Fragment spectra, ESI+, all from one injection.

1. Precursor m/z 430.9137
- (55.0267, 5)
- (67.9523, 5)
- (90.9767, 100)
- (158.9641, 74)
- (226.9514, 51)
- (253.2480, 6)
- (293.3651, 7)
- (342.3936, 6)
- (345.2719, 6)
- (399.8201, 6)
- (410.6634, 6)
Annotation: Likely salt cluster ion: C6H6O12Na7+. Retention 425 s.

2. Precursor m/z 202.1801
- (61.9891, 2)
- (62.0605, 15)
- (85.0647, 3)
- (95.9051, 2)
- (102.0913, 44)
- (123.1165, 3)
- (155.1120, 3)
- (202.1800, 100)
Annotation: [M+H]+ of C11H23NO2, probably 4-Hydroxy-1-(2-hydroxyethyl)-2,2,6,6-tetramethylpiperidine, CC1(C)CC(O)CC(C)(C)N1CCO. Retention 20 s.
Ranked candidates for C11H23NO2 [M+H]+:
- 4-Hydroxy-1-(2-hydroxyethyl)-2,2,6,6-tetramethylpiperidine, CC1(C)CC(O)CC(C)(C)N1CCO 0.78
- 1-(2-hydroxyethyl)-2,2,5,6-tetramethylpiperidin-4-ol, CC1C(O)CC(C)(C)N(CCO)C1C 0.04
- 1-(2-hydroxyethyl)-2,2,5,5-tetramethylpiperidin-4-ol, CC1(C)CN(CCO)C(C)(C)CC1O 0.04
- something else 0.14
Peaks:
- 62.0605: C2H8NO+
- 85.0647: C5H9O+
- 102.0913: C5H12NO+
- 123.1165: C9H15+ loss of C2H9NO2
- 202.1800: C11H24NO2+ (precursor)

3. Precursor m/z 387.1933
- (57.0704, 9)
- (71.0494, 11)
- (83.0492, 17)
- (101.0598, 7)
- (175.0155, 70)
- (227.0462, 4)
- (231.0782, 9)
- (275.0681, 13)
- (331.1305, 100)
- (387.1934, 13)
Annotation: Formula candidates: C19H32O6P+, score 0.59; C24H28NaO3+, score 0.10. If C19H32O6P+: main product ions: 331.1305 C15H24O6P+, 275.0681 C11H16O6P+, 231.0782 C10H16O4P+, 227.0462 C10H12O4P+, 175.0155 C6H8O4P+, 101.0598 C5H9O2+, 83.0492 C5H7O+, 71.0494 C4H7O+, 57.0704 C4H9+. Precursor loses C4H8 to 331.1305. Retention 329 s.

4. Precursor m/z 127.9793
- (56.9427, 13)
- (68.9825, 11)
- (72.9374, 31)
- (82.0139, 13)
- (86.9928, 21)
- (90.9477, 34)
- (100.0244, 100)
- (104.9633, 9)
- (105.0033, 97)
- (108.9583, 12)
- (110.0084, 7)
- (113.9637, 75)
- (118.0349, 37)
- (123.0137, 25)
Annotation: Likely inorganic or metal-containing ion. Retention 18 s.

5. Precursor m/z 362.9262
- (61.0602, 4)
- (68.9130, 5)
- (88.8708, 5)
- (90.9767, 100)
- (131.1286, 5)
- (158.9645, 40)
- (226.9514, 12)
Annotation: Likely salt cluster ion: C5H5O10Na6+. Retention 417 s.

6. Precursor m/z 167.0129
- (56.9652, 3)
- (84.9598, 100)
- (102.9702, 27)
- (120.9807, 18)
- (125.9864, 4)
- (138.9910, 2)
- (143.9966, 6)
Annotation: Likely inorganic or metal-containing ion. Retention 315 s.

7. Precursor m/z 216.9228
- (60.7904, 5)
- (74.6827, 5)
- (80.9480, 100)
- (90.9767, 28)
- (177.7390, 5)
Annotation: Likely salt cluster ion: C2H2O4ClNa4+. Retention 462 s.

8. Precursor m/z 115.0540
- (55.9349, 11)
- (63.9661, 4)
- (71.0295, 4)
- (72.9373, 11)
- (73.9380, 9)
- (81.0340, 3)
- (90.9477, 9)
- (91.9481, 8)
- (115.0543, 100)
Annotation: Likely inorganic or metal-containing ion. This scan alone may not settle the call. Retention 265 s.

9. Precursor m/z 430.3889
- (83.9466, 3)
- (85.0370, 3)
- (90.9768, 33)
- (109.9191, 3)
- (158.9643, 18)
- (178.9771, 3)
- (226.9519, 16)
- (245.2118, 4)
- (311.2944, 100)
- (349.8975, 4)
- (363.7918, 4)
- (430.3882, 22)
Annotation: Tentatively bis(2-hydroxyethyl)-methyl-(2-octadecanoyloxyethyl)azanium, CCCCCCCCCCCCCCCCCC(=O)OCC[N+](C)(CCO)CCO or a related isomer (C25H52NO4, [M]+). This scan alone may not settle the call. Retention 459 s.
Ranked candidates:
- bis(2-hydroxyethyl)-methyl-(2-octadecanoyloxyethyl)azanium, CCCCCCCCCCCCCCCCCC(=O)OCC[N+](C)(CCO)CCO as [M]+ 0.55
- 2-(2-prop-2-enoxyethoxy)ethyl octadecanoate, C=CCOCCOCCOC(=O)CCCCCCCCCCCCCCCCC as [M+NH4]+ 0.03
- 2-[2-[2-(methylamino)ethoxy]ethoxy]ethyl octadecanoate, CCCCCCCCCCCCCCCCCC(=O)OCCOCCOCCNC as [M+H]+ 0.03
- something else 0.39
Peaks:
- 311.2944: C20H39O2+
- 430.3882: C25H52NO4+ (precursor)

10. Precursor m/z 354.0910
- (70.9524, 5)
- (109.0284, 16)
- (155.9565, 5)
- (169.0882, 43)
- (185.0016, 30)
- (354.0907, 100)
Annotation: Tentatively 3-[(4-anilinophenyl)diazenyl]benzene-1-sulfonic acid, O=S(=O)(O)c1cccc(N=Nc2ccc(Nc3ccccc3)cc2)c1 (C18H15N3O3S, [M+H]+). Retention 278 s.
Ranked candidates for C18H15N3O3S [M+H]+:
- 3-[(4-anilinophenyl)diazenyl]benzene-1-sulfonic acid, O=S(=O)(O)c1cccc(N=Nc2ccc(Nc3ccccc3)cc2)c1 0.69
- something else 0.31
Peaks:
- 109.0284: C6H5O2+
- 169.0882: C12H11N+•
- 185.0016: C6H5N2O3S+
- 354.0907: C18H16N3O3S+ (precursor)

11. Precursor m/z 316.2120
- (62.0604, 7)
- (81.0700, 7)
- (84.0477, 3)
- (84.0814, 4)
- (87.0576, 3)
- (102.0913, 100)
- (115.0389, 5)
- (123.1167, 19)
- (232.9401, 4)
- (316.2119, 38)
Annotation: Likely formula C16H29NO5 ([M+H]+, ion C16H30NO5+). Retention 122 s.
Ranked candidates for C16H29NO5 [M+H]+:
- COC(=O)CCC(=O)OCCN1C(C)(C)CC(O)CC1(C)C 0.11
- CC1(C)CC(OC(=O)CCCC(=O)O)CC(C)(C)N1CCO (in silico) 0.03
- COC(=O)CCC(=O)OC1CC(C)(C)N(CCO)C(C)(C)C1 (in silico) 0.03
- something else 0.83
Peaks:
- 62.0604: C2H8NO+
- 81.0700: C6H9+
- 84.0814: C5H10N+
- 102.0913: C5H12NO+
- 115.0389: C5H7O3+
- 123.1167: C9H15+
- 316.2119: C16H30NO5+ (precursor)

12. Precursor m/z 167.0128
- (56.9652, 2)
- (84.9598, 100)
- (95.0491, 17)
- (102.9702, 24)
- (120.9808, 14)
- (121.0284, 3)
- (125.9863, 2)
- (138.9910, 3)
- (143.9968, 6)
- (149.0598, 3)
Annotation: Likely inorganic or metal-containing ion. Retention 337 s.

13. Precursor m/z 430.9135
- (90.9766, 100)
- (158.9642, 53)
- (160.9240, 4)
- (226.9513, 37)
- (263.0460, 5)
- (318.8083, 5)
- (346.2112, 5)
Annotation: Likely salt cluster ion: C6H6O12Na7+. Retention 447 s.

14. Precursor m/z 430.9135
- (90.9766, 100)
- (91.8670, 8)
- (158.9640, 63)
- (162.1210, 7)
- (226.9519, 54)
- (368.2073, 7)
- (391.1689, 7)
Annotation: Likely salt cluster ion: C6H6O12Na7+. Retention 403 s.

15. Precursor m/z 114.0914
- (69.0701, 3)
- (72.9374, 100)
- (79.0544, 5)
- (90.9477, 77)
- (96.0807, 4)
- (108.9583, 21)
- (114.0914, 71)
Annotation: Best ion formula, uncertain: C6H12NO+. Some main peaks are unassigned, so the spectrum may be mixed. Retention 54 s.

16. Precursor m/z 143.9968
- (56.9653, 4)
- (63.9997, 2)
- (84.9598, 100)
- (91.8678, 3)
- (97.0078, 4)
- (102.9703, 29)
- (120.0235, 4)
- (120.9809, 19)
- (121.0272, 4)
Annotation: Likely calcium adduct ion: CaC4H5N2Na+. Retention 188 s.

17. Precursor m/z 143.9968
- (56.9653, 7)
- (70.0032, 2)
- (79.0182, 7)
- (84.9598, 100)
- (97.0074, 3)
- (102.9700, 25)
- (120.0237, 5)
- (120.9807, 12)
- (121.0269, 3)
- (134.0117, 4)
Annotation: Likely inorganic or metal-containing ion. Retention 239 s.

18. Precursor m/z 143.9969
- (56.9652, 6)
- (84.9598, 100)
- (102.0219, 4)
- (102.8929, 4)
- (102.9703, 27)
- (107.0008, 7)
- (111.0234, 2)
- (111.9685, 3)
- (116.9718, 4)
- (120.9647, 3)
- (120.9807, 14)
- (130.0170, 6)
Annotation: Likely inorganic or metal-containing ion. Retention 19 s.

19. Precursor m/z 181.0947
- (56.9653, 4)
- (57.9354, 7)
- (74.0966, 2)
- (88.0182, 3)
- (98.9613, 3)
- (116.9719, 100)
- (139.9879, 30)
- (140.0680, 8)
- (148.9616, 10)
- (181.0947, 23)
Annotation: Best ion formula, uncertain: C7H14N2NaO2+. Some main peaks are unassigned, so the spectrum may be mixed. Retention 445 s.

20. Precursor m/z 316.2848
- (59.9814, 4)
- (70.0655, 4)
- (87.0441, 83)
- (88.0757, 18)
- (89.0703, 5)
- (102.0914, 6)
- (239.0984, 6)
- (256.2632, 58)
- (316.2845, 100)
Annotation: Tentatively 2-[dodecyl(2-hydroxyethyl)amino]ethyl acetate, CCCCCCCCCCCCN(CCO)CCOC(C)=O or a related isomer (C18H37NO3, [M+H]+). Retention 324 s.
Ranked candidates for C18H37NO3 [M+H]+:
- 2-[dodecyl(2-hydroxyethyl)amino]ethyl acetate, CCCCCCCCCCCCN(CCO)CCOC(C)=O 0.35
- something else 0.65
Peaks:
- 70.0655: C4H8N+
- 87.0441: C4H7O2+
- 88.0757: C4H10NO+
- 102.0914: C5H12NO+
- 256.2632: C16H34NO+ loss of C2H4O2
- 316.2845: C18H38NO3+ (precursor)

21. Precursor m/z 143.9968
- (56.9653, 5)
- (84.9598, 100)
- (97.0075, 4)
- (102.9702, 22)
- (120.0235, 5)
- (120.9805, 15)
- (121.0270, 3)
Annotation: Likely calcium adduct ion: CaC4H5N2Na+. Retention 155 s.

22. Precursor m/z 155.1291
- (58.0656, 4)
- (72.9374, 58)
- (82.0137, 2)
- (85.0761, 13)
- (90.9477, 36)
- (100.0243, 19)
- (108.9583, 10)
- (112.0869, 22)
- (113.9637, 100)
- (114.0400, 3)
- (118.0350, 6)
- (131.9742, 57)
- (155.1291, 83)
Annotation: Ion formula C7H15N4+; adduct and structure open. Another ion of the same compound would help confirm this. Some main peaks are unassigned, so the spectrum may be mixed. Retention 20 s.

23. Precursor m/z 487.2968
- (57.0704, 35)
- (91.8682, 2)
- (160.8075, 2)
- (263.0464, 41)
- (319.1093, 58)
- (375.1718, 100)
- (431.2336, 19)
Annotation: Tentatively CC(C)(C)c1cc2c(c(C(C)(C)C)c1)OP(=O)(O)Oc1c(cc(C(C)(C)C)cc1C(C)(C)C)C2 (C29H43O4P, [M+H]+). Retention 438 s.
Ranked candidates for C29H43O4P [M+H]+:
- CC(C)(C)c1cc2c(c(C(C)(C)C)c1)OP(=O)(O)Oc1c(cc(C(C)(C)C)cc1C(C)(C)C)C2 0.53
- CC(C)(C)c1ccc2c(C(C)(C)C)c1Cc1c(C(C)(C)C)ccc(c1C(C)(C)C)OP(=O)(O)O2 0.04
- COP1(=O)Oc2c(cc(C(C)(C)C)cc2C(C)(C)C)-c2cc(C(C)(C)C)cc(C(C)(C)C)c2O1 0.04
- CC(C)(C)c1cc2c(c(C(C)(C)C)c1)Cc1c(cc(C(C)(C)C)cc1C(C)(C)C)OP(=O)(O)O2 0.04
- something else 0.35
Peaks:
- 57.0704: C4H9+
- 263.0464: C13H12O4P+
- 319.1093: C17H20O4P+
- 375.1718: C21H28O4P+
- 431.2336: C25H36O4P+ loss of C4H8

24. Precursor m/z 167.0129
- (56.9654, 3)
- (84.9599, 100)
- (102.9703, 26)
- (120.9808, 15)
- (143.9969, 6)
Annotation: Likely inorganic or metal-containing ion. Retention 256 s.

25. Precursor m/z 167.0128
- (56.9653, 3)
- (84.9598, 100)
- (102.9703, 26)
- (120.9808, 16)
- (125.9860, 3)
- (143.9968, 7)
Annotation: Likely inorganic or metal-containing ion. Retention 289 s.

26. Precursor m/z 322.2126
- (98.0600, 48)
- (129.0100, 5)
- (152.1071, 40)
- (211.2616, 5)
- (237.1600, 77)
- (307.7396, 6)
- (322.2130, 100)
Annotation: Likely formula C17H27N3O3 ([M+H]+, ion C17H28N3O3+). Retention 151 s.
Peaks:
- 98.0600: C5H8NO+
- 152.1071: C9H14NO+
- 237.1600: C13H21N2O2+ loss of C4H7NO
- 322.2130: C17H28N3O3+ (precursor)

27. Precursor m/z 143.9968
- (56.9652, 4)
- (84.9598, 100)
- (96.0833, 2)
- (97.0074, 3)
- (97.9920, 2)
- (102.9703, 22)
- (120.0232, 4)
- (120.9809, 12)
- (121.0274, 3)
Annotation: Likely calcium adduct ion: CaC4H5N2Na+. Retention 214 s.

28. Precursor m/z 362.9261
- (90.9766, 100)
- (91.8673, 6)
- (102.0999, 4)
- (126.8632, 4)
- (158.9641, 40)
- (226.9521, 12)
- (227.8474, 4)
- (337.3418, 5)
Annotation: Likely salt cluster ion: C5H5O10Na6+. Retention 439 s.

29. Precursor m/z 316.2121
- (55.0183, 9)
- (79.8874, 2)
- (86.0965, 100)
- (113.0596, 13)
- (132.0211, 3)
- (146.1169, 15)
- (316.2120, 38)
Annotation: Likely formula C16H29NO5 ([M+H]+, ion C16H30NO5+). Class: Carboxylic acids and derivatives. This scan alone may not settle the call. Retention 178 s.
Peaks:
- 55.0183: C3H3O+
- 86.0965: C5H12N+
- 113.0596: C6H9O2+
- 146.1169: C7H16NO2+
- 316.2120: C16H30NO5+ (precursor)

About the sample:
Source given for the study: environmental samples
Instrument: Q Exactive
This injection: method: C18 reversed-phase, positive mode, Q Exactive DDA; material: soil
Project: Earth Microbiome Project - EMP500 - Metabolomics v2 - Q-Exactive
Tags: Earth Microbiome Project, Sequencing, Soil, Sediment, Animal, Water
